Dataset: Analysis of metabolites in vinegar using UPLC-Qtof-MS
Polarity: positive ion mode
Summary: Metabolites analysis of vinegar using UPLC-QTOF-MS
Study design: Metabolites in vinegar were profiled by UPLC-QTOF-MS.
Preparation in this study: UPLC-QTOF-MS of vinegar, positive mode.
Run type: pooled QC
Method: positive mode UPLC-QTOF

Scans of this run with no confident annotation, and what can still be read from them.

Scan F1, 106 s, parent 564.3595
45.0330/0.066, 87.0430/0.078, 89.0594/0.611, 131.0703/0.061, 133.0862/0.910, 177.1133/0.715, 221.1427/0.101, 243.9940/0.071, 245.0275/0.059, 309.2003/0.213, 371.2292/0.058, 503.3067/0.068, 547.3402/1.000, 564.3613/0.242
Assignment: Ion formula C24H54NO13+; adduct and structure open. This scan alone may not settle the call.
Peak assignments: 45.0330 = C2H5O+; 87.0430 = C4H7O2+; 89.0594 = C4H9O2+; 131.0703 = C6H11O3+; 133.0862 = C6H13O3+; 245.0275 = C9H9O8+; 371.2292 = C16H35O9+; 503.3067 = C22H47O12+ (loss of C2H7NO); 564.3613 = C24H54NO13+ precursor

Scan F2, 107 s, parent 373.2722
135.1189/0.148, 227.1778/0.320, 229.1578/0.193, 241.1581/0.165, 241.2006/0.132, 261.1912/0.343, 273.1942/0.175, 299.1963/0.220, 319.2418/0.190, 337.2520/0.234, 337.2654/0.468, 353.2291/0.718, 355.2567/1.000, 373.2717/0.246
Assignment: Likely formula C24H36O3 ([M+H]+, ion C24H37O3+).

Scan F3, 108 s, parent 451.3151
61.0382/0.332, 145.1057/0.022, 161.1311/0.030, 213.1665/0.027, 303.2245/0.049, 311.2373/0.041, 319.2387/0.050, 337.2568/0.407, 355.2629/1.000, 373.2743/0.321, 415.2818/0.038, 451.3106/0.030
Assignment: Tentative formulas, best first: C25H43N2O5+ (86% of fragment height).

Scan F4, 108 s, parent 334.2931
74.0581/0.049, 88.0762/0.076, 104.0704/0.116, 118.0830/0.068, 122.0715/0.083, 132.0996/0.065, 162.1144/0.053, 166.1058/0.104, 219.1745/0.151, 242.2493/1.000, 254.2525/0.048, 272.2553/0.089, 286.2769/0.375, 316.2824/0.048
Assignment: Low-mass fragments fit 104.0704 C4H10NO2+, 88.0762 C4H10NO+.

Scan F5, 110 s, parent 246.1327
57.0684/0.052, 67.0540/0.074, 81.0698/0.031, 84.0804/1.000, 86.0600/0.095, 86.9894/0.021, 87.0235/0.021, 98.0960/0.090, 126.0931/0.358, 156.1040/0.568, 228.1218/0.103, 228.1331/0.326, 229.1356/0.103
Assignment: Neutral losses: H2O to 228.1218, C6H10O5 to 84.0804. Low-mass fragments fit 98.0960 C6H12N+, 86.0600 C4H8NO+, 84.0804 C5H10N+, 57.0684 C4H9+. Often a marker: 84.0804 (lysine or pipecolate immonium); isomers are possible.

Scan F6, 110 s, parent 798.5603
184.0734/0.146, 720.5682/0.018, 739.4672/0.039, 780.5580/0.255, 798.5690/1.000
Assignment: Tentative composition C44H81NO9P+.
Peak assignments: 780.5580 = C44H79NO8P+ (loss of H2O); 798.5690 = C44H81NO9P+ precursor

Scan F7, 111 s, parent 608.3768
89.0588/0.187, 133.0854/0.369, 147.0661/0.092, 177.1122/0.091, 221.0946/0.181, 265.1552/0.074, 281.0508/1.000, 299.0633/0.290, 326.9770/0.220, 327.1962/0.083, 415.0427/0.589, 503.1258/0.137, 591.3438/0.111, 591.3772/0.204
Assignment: Low-mass fragments fit 89.0588 C4H9O2+. Often a marker: 89.0588 (polyethylene glycol unit); isomers are possible.

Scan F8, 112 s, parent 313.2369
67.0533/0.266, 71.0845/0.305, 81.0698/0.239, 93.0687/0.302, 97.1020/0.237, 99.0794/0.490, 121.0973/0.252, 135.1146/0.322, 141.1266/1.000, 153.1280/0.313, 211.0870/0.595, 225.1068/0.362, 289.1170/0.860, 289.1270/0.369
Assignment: Tentative composition C18H33O4+.
Peak assignments: 67.0533 = C5H7+; 71.0845 = C5H11+; 81.0698 = C6H9+; 93.0687 = C7H9+; 97.1020 = C7H13+; 99.0794 = C6H11O+; 135.1146 = C10H15+; 141.1266 = C9H17O+; 153.1280 = C10H17O+

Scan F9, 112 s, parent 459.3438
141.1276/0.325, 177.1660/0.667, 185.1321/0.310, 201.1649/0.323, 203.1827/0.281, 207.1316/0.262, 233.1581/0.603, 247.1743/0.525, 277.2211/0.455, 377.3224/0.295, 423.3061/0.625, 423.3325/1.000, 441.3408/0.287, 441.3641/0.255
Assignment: Tentative composition C29H47O4+. Much of the strong signal is not assigned to this ion.

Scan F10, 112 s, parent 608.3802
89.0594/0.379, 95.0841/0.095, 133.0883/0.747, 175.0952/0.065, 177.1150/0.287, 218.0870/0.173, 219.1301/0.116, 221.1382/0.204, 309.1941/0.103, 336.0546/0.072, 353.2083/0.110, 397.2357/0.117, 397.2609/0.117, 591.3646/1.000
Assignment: Ion formula C26H58NO14+; adduct and structure open. Likely class: Organooxygen compounds.
Peak assignments: 89.0594 = C4H9O2+; 95.0841 = C7H11+; 175.0952 = C8H15O4+; 221.1382 = C10H21O5+

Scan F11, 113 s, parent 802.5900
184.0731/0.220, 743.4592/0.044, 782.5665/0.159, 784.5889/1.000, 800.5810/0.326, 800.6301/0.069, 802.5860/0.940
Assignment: A weak lead: PC 36:2;O, C44H84NO9P, [M+H]+.
Peak assignments: 784.5889 = C44H83NO8P+ (loss of H2O); 802.5860 = C44H85NO9P+ precursor

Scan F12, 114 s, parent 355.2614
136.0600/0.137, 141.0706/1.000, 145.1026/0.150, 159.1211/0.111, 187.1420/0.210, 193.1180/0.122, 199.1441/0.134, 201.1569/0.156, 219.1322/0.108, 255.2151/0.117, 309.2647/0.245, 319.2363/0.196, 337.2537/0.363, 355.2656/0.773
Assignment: Tentative composition C24H35O2+.

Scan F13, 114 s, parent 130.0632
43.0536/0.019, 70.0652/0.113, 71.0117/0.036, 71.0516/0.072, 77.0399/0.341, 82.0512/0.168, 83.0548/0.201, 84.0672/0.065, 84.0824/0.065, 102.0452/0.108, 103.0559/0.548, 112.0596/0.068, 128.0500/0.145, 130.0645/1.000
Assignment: Ion formula C9H8N+; adduct and structure open. Possibly formed in the source.

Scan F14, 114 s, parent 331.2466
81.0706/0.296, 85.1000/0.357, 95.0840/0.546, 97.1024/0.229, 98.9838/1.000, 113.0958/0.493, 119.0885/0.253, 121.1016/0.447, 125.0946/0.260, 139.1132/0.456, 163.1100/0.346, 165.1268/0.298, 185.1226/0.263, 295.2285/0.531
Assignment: Tentative composition C18H35O5+.
Peak assignments: 81.0706 = C6H9+; 85.1000 = C6H13+; 95.0840 = C7H11+; 97.1024 = C7H13+; 113.0958 = C7H13O+; 121.1016 = C9H13+; 125.0946 = C8H13O+; 163.1100 = C11H15O+; 165.1268 = C11H17O+; 295.2285 = C18H31O3+ (loss of 2 H2O)

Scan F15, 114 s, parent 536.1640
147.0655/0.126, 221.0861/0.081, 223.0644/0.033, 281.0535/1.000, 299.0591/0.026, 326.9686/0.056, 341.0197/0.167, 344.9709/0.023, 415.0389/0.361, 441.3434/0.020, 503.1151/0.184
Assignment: Likely siloxane background ion.

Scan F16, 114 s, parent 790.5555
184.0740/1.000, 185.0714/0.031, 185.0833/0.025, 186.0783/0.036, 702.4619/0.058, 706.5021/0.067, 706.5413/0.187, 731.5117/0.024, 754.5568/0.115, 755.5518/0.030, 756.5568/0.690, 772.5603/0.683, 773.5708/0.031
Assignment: Tentative composition C42H81NO10P+.

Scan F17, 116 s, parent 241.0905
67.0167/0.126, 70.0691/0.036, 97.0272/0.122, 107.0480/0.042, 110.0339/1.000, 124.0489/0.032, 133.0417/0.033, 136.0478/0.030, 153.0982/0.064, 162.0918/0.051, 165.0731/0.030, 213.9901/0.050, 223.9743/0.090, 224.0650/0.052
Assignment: [M+H-H2O]+ of C9H14N4O5; best candidate, uncertain: Acadesine, NC(=O)c1ncn(C2OC(CO)C(O)C2O)c1N.
Peak assignments: 67.0167 = C4H3O+; 97.0272 = C5H5O2+; 107.0480 = C7H7O+; 110.0339 = C4H4N3O+; 224.0650 = C9H10N3O4+ (loss of NH3)
Candidates for C9H14N4O5 [M+H-H2O]+, with the chance of each: Acadesine, NC(=O)c1ncn(C2OC(CO)C(O)C2O)c1N (0.56); none of these (0.44)

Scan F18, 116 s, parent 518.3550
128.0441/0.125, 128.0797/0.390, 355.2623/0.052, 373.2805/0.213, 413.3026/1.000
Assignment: Tentative formulas, best first: C29H48N3O5+ (100% of fragment height).

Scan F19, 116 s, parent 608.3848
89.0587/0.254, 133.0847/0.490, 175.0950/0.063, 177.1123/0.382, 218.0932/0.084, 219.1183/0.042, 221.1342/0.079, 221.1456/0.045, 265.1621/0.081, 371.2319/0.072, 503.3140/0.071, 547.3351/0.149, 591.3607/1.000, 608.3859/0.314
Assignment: Likely HO-PEG13-OH, OCCOCCOCCOCCOCCOCCOCCOCCOCCOCCOCCOCCOCCO (C26H54O14, [M+NH4]+).
Peak assignments: 89.0587 = C4H9O2+ (piece *CCOCCO); 133.0847 = C6H13O3+ (piece *CCOCCOCCO); 175.0950 = C8H15O4+; 177.1123 = C8H17O4+ (piece *CCOCCOCCOCCO); 219.1183 = C17H15+; 221.1342 = C17H17+; 265.1621 = C12H25O6+ (piece *CCOCCOCCOCCOCCOCCO); 547.3351 = C24H51O13+ (piece *OCCOCCOCCOCCOCCOCCOCCOCCOCCOCCOCCOCCO); 591.3607 = C26H55O14+ (loss of NH3); 608.3859 = C26H58NO14+ precursor
Candidates for C26H54O14 [M+NH4]+, with the chance of each: HO-PEG13-OH, OCCOCCOCCOCCOCCOCCOCCOCCOCCOCCOCCOCCOCCO (0.83); none of these (0.17)

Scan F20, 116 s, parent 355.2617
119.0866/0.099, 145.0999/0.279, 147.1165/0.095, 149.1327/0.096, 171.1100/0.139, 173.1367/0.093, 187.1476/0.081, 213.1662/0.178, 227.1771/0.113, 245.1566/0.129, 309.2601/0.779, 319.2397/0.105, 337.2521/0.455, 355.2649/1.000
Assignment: Ion formula C24H35O2+; adduct and structure open. Likely class: Steroids and steroid derivatives.
Peak assignments: 119.0866 = C9H11+; 145.0999 = C11H13+; 147.1165 = C11H15+; 149.1327 = C11H17+; 187.1476 = C14H19+; 227.1771 = C17H23+; 319.2397 = C24H31+ (loss of 2 H2O); 337.2521 = C24H33O+ (loss of H2O); 355.2649 = C24H35O2+ precursor

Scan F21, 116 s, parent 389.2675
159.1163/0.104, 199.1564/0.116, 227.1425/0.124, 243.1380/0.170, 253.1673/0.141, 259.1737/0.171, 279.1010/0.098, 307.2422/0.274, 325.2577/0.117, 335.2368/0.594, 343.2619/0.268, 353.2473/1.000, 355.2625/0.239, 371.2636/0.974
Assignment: Likely formula C24H36O4 ([M+H]+, ion C24H37O4+).
Peak assignments: 159.1163 = C12H15+; 227.1425 = C16H19O+; 243.1380 = C16H19O2+; 307.2422 = C23H31+ (loss of CH6O4); 335.2368 = C24H31O+ (loss of 3 H2O); 343.2619 = C23H35O2+ (loss of CH2O2); 353.2473 = C24H33O2+ (loss of 2 H2O)
Candidates, with the chance of each: 3,12-Diketocholanic acid, CC(CCC(=O)O)C1CCC2C3CCC4CC(=O)CCC4(C)C3CC(=O)C12C as [M+H]+ (0.25); 3beta-Hydroxy-11-oxo-5beta-chol-8-en-24-oic Acid, CC(CCC(=O)O)C1CCC2C3=C(C(=O)CC21C)C1(C)CCC(O)CC1CC3 as [M+H]+ (0.10); 3beta,7alpha,12alpha-Trihydroxychol-5-en-24-oic Acid, CC(CCC(=O)O)C1CCC2C3C(O)C=C4CC(O)CCC4(C)C3CC(O)C12C as [M+H-H2O]+ (0.04); 7alpha-hydroxy-3-oxochol-4-en-24-oate, CC(CCC(=O)O)C1CCC2C3C(O)CC4=CC(=O)CCC4(C)C3CCC12C as [M+H]+ (0.04); none of these (0.57)

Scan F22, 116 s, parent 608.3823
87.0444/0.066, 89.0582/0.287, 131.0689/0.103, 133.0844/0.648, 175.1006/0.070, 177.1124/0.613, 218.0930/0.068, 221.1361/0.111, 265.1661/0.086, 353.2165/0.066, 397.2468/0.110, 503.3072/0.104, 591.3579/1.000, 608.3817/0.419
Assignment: Likely HO-PEG13-OH, OCCOCCOCCOCCOCCOCCOCCOCCOCCOCCOCCOCCOCCO (C26H54O14, [M+NH4]+).
Peak assignments: 87.0444 = C4H7O2+; 89.0582 = C4H9O2+ (piece *CCOCCO); 131.0689 = C6H11O3+; 133.0844 = C6H13O3+ (piece *CCOCCOCCO); 177.1124 = C8H17O4+ (piece *CCOCCOCCOCCO); 221.1361 = C10H21O5+ (piece *CCOCCOCCOCCOCCO); 503.3072 = C22H47O12+ (piece *OCCOCCOCCOCCOCCOCCOCCOCCOCCOCCOCCO); 591.3579 = C26H55O14+ (loss of NH3); 608.3817 = C26H58NO14+ precursor
Candidates for C26H54O14 [M+NH4]+, with the chance of each: HO-PEG13-OH, OCCOCCOCCOCCOCCOCCOCCOCCOCCOCCOCCOCCOCCO (0.84); none of these (0.16)

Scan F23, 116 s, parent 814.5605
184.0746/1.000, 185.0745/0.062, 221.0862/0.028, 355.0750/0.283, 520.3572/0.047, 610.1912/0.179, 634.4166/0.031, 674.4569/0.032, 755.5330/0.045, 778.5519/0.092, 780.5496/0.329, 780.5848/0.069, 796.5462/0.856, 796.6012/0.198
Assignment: Tentative composition C44H81NO10P+.
Peak assignments: 796.5462 = C44H79NO9P+ (loss of H2O)

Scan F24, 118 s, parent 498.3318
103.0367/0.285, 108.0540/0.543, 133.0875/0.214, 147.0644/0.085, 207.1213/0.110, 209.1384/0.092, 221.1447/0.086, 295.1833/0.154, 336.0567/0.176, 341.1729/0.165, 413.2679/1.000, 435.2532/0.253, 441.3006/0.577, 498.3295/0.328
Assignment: Low-mass fragments fit 103.0367 C4H7O3+.

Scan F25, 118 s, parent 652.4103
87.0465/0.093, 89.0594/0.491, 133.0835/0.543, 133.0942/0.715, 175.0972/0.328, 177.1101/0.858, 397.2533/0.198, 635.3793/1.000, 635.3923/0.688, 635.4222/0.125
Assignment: Likely HO-PEG14-OH, OCCOCCOCCOCCOCCOCCOCCOCCOCCOCCOCCOCCOCCOCCO (C28H58O15, [M+NH4]+).
Peak assignments: 89.0594 = C4H9O2+ (piece *CCOCCO); 133.0835 = C6H13O3+ (piece *CCOCCOCCO); 175.0972 = C8H15O4+; 177.1101 = C8H17O4+ (piece *CCOCCOCCOCCO); 635.3793 = C28H59O15+ (loss of NH3)
Candidates for C28H58O15 [M+NH4]+, with the chance of each: HO-PEG14-OH, OCCOCCOCCOCCOCCOCCOCCOCCOCCOCCOCCOCCOCCOCCO (0.80); none of these (0.20)

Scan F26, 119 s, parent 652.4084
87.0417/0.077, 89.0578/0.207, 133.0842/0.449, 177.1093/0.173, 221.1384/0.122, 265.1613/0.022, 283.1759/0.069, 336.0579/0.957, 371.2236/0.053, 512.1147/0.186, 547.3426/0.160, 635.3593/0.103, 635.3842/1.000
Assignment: Likely HO-PEG14-OH, OCCOCCOCCOCCOCCOCCOCCOCCOCCOCCOCCOCCOCCOCCO (C28H58O15, [M+NH4]+).
Peak assignments: 89.0578 = C4H9O2+ (piece *CCOCCO); 133.0842 = C6H13O3+ (piece *CCOCCOCCO); 177.1093 = C8H17O4+ (piece *CCOCCOCCOCCO); 221.1384 = C10H21O5+ (piece *CCOCCOCCOCCOCCO); 283.1759 = C12H27O7+ (piece *OCCOCCOCCOCCOCCOCCO); 371.2236 = C16H35O9+ (piece *OCCOCCOCCOCCOCCOCCOCCOCCO); 635.3842 = C28H59O15+ (loss of NH3)
Candidates for C28H58O15 [M+NH4]+, with the chance of each: HO-PEG14-OH, OCCOCCOCCOCCOCCOCCOCCOCCOCCOCCOCCOCCOCCOCCO (0.76); none of these (0.24)

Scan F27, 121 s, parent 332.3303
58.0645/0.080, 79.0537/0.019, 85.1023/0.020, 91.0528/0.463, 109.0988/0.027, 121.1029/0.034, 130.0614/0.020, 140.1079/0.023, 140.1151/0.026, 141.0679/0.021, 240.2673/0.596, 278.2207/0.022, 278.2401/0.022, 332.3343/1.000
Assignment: Tentative formulas, best first: C23H42N+ (62% of fragment height). Under C23H42N+: assigned ions: 240.2673 C16H34N+, 91.0528 C7H7+, 58.0645 C3H8N+.

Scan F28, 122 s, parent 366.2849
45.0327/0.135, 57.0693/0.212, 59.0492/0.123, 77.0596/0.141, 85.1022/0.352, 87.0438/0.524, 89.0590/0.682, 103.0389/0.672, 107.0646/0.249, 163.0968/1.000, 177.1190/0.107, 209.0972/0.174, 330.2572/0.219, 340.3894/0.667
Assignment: Tentative formulas, best first: C18H40NO6+ (69% of fragment height). Low-mass fragments fit 89.0590 C4H9O2+, 87.0438 C4H7O2+, 85.1022 C6H13+, 77.0596 C3H9O2+, 59.0492 C3H7O+, 57.0693 C4H9+, 45.0327 C2H5O+. Often a marker: 89.0590 (polyethylene glycol unit); isomers are possible.

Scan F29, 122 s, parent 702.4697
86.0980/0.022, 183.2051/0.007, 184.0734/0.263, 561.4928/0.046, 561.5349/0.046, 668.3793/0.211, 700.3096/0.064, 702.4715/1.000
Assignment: A weak lead: PS O-31:3, C37H68NO9P, [M+H]+.
